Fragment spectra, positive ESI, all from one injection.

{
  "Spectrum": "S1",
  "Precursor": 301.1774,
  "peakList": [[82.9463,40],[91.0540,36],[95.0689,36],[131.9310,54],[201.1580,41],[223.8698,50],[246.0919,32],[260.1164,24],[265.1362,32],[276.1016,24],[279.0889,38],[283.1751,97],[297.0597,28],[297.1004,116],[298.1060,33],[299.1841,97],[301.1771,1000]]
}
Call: Composition C17H26NaO3+; not identified further. This ion alone may not settle the call. Elutes at 4.2 min.

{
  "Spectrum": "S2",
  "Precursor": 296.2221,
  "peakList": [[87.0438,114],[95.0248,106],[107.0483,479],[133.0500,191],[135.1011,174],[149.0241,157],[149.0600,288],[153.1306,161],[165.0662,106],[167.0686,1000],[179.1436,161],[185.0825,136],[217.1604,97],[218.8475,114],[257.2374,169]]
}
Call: Composition C17H30NO3+; not identified further. Elutes at 4.2 min.

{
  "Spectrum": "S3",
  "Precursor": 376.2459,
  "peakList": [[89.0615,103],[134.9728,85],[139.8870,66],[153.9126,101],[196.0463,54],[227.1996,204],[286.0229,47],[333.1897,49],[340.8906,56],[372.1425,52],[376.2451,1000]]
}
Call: Composition C20H35NNaO4+; not identified further. This ion alone may not settle the call. Elutes at 4.3 min.

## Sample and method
MS platform: maXis
Study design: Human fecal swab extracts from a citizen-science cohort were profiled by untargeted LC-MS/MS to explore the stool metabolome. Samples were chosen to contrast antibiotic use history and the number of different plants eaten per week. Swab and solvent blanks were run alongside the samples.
Run type: blank
Dataset: AMG 500 09202016
